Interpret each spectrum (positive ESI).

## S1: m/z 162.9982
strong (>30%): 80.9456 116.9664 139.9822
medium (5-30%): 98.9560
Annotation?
Likely inorganic or metal-containing ion. Estimated probability 0.80. It comes off at 6.0 min.

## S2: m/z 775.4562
strong (>30%): 83.0496 [C5H7O+] 109.0652 [C7H9O+] 110.0685 174.1125 [C8H16NO3+]
medium (5-30%): 71.0498 [C4H7O+] 84.0531 88.0764 [C4H10NO+] 111.0714 175.1155 176.1175
weak (<5%): 58.0656 72.0532 81.0703 84.0809 98.0968 [C6H12N+] 101.0842 116.0710 132.1021 156.1025 [C8H14NO2+] 215.1279 [C11H19O4+] 216.1304 303.3264 706.6079
Best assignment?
Best ion formula, uncertain: C38H67N2O14+. Estimated probability 0.67. It comes off at 6.0 min.
Structure candidates for C38H63NO14 [M+NH4]+, most likely first: 9% Leucomycin A7, CCC(=O)OC1C(C)OC(OC2C(C)OC(OC3C(CC=O)CC(C)C(O)C=CC=CCC(C)OC(=O)CC(O)C3OC)C(O)C2N(C)C)CC1(C)O | 4% CCCC(=O)OC1C(C)OC(OC2C(C)OC(OC3C(CC=O)CC(C)C(O)C=CC=CCC(C)OC(=O)CC(O)C3O)C(O)C2N(C)C)CC1(C)O (in silico) | 87% something else

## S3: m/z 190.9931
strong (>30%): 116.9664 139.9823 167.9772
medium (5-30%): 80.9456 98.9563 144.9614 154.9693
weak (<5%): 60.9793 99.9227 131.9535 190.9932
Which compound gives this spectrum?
Likely inorganic or metal-containing ion. Estimated probability 0.80. It comes off at 6.0 min.

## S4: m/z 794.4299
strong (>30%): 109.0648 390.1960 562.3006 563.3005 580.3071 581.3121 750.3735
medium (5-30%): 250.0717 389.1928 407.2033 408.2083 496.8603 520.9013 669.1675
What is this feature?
Best ion formula, uncertain: C39H65NNaO14+. It comes off at 6.0 min.

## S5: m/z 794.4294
strong (>30%): 109.0653 [C7H9O+] 564.3047 581.3101 582.3141 [C26H48NO13+] 751.3699
medium (5-30%): 88.0753 [C4H10NO+] 98.0970 [C6H12N+] 103.9448 222.9990 224.7617 342.8140 386.3154 390.1974 [C14H32NO11+] 391.1992 [C21H29NO6+•] 407.2024 408.2096 [C29H28O2+•] 563.3054 580.3102 [C28H47NNaO10+]
What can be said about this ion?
[M+Na]+ of C39H65NO14; a weak lead is Leucomycin A5, CCCC(=O)OC1C(C)OC(OC2C(C)OC(OC3C(CC=O)CC(C)C(O)C=CC=CCC(C)OC(=O)CC(O)C3OC)C(O)C2N(C)C)CC1(C)O or something close to it. A better scan would help confirm this. Estimated probability 0.52. It comes off at 6.0 min.
Structure candidates for C39H65NO14 [M+Na]+, most likely first: 31% Leucomycin A5, CCCC(=O)OC1C(C)OC(OC2C(C)OC(OC3C(CC=O)CC(C)C(O)C=CC=CCC(C)OC(=O)CC(O)C3OC)C(O)C2N(C)C)CC1(C)O | 6% CCC(=O)OC1C(C)OC(OC2C(C)OC(OC3C(CC=O)CC(C)C(O)C=CC=CCC(C)OC(=O)CC(O)C3OC)C(O)C2N(C)C)CC1(C)OC | 5% CCCC(=O)OC1(C)CC(OC2C(C)OC(OC3C(CC=O)CC(C)C(O)C=CC=CCC(C)OC(=O)CC(O)C3OC)C(O)C2N(C)C)OC(C)C1O | 4% CCCC(=O)OC1C(C)OC(OC2C(C)OC(OC3C(CC=O)CC(C)C=CC=CC(O)CC(C)OC(=O)CC(O)C3OC)C(O)C2N(C)C)CC1(C)O | 3% COC1C(O)CC(=O)OC(C)CC=CC=CC(O)C(C)CC(CC=O)C1OC1OC(C)C(OC2CC(C)(O)C(OC(=O)C(C)C)C(C)O2)C(N(C)C)C1O (in silico) | 51% something else

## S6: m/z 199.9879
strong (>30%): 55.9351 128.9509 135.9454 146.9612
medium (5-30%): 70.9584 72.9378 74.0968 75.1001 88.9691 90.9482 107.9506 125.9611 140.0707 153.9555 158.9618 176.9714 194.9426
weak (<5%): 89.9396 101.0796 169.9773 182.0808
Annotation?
Likely inorganic or metal-containing ion. Estimated probability 0.80. It comes off at 5.9 min.

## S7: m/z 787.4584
strong (>30%): 83.0496 [C5H7O+] 109.0652 [C7H9O+] 174.1125 [C8H16NO3+]
medium (5-30%): 71.0497 [C4H7O+] 81.0703 [C6H9+] 88.0763 [C4H10NO+] 98.0970 [C6H12N+] 110.0686 127.0756 [C7H11O2+] 171.1008 [C9H15O3+] 175.1158 224.2369 [C15H30N+] 618.0969
Which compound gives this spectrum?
C39H67N2O14+; most likely C39H66N2O14 as [M+H]+. No structure assigned. Estimated probability 0.83. It comes off at 5.9 min.

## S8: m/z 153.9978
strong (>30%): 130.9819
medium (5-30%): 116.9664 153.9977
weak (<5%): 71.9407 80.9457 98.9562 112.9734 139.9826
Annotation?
Likely inorganic or metal-containing ion. Estimated probability 0.80. It comes off at 6.0 min.

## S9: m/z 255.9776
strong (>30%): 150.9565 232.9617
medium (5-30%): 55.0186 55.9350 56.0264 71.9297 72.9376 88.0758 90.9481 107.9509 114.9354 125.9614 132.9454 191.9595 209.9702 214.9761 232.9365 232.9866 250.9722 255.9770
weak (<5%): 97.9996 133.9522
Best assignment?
Likely inorganic or metal-containing ion. Estimated probability 0.80. It comes off at 5.9 min.

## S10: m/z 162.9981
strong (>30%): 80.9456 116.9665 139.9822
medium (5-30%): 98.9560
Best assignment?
Likely inorganic or metal-containing ion. Estimated probability 0.80. It comes off at 5.9 min.

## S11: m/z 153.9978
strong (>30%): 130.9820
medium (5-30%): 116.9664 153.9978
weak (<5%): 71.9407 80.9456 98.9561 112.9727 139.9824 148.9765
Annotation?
Likely inorganic or metal-containing ion. Estimated probability 0.80. It comes off at 5.9 min.

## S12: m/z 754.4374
strong (>30%): 109.0652 [C7H9O+] 174.1126 [C8H16NO3+]
medium (5-30%): 71.0498 [C4H7O+] 83.0497 [C5H7O+] 88.0761 [C4H10NO+] 110.0686 215.1281 [C11H19O4+]
weak (<5%): 81.0706 84.0535 175.1156 203.7687 219.0931 486.5533 586.3517
Which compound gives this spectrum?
C39H64NO13+; most likely C39H63NO13 as [M+H]+. No structure assigned. Estimated probability 0.88. It comes off at 6.0 min.
Structure candidates, most likely first: 7% Leucomycin A5, CCCC(=O)OC1C(C)OC(OC2C(C)OC(OC3C(CC=O)CC(C)C(O)C=CC=CCC(C)OC(=O)CC(O)C3OC)C(O)C2N(C)C)CC1(C)O as [M+H-H2O]+ | 5% CCCC(=O)OC1C(C)OC(OC2C(C)OC(OC3C(CC=O)CC(C)=CC=CC=CCC(C)OC(=O)CC(O)C3OC)C(O)C2N(C)C)CC1(C)O as [M+H]+ (in silico) | 88% something else

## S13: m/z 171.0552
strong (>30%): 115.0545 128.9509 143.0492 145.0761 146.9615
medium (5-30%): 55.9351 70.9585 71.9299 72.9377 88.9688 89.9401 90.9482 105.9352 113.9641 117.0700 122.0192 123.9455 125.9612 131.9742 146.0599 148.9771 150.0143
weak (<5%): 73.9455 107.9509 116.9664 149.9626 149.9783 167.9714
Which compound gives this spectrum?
Best ion formula, uncertain: C10H7N2O+. May be an in-source fragment. Some main peaks are unassigned, so the spectrum may be mixed. It comes off at 5.9 min.

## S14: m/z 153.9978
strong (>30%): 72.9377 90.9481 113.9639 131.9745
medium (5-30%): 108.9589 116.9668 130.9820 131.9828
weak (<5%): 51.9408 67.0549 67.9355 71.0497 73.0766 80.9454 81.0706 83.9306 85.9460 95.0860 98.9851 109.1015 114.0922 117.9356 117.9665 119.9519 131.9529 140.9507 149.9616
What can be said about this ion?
Likely inorganic or metal-containing ion. Estimated probability 0.80. It comes off at 6.0 min.

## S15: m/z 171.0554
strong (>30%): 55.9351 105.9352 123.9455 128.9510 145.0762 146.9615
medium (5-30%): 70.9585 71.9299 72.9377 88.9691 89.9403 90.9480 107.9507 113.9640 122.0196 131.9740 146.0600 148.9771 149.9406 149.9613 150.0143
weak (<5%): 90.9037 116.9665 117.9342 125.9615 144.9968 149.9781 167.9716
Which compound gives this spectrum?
Best ion formula, uncertain: C10H7N2O+. May be an in-source fragment. Some main peaks are unassigned, so the spectrum may be mixed. It comes off at 6.0 min.

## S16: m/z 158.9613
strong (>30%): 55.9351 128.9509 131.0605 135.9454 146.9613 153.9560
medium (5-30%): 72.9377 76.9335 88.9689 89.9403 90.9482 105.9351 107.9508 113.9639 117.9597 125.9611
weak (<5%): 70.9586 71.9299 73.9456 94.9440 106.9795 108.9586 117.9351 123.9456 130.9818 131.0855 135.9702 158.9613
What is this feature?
Likely inorganic or metal-containing ion. Estimated probability 0.80. It comes off at 5.9 min.

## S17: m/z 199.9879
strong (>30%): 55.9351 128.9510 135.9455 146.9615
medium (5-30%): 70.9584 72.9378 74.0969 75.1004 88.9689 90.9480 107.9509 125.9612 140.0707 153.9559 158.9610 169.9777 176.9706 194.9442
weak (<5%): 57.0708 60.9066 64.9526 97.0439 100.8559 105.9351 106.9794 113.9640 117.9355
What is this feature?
Likely inorganic or metal-containing ion. Estimated probability 0.80. It comes off at 6.0 min.

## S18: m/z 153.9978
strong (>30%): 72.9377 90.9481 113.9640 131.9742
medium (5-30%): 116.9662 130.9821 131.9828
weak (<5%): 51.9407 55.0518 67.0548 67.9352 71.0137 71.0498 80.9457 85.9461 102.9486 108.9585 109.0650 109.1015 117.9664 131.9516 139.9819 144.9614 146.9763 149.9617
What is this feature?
Likely inorganic or metal-containing ion. Estimated probability 0.80. It comes off at 5.9 min.

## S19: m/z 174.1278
strong (>30%): 174.1277 [C12H16N+ (precursor)]
medium (5-30%): 118.0653 [C8H8N+ (loss of C4H8)] 132.0809 [C9H10N+ (loss of C3H6)] 146.0793 159.1040 [C11H13N+•]
weak (<5%): 105.9353 106.0660 [C7H8N+ (loss of C5H8)] 128.9507 129.9537 144.0805 [C10H10N+ (loss of C2H6)] 145.0885 [C10H11N+•] 146.0964 [C10H12N+ (loss of C2H4)] 147.0631 147.9635 148.9774 158.0968 [C11H12N+ (loss of CH4)]
Best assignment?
[M+H]+ of C12H15N, probably 2,2,4-Trimethyl-1,2-dihydroquinoline, CC1=CC(C)(C)Nc2ccccc21. Likely class: Quinolines and derivatives. Estimated probability 0.90. It comes off at 5.8 min.
Structure candidates for C12H15N [M+H]+, most likely first: 90% 2,2,4-Trimethyl-1,2-dihydroquinoline, CC1=CC(C)(C)Nc2ccccc21 | 10% something else

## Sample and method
Mass spectrometer: Q Exactive HF
Preparation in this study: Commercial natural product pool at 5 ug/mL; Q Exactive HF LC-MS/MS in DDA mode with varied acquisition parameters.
Method: DDA, isotope exclusion off
Material: commercial natural products pool
Dose: 5 ug/mL
Title: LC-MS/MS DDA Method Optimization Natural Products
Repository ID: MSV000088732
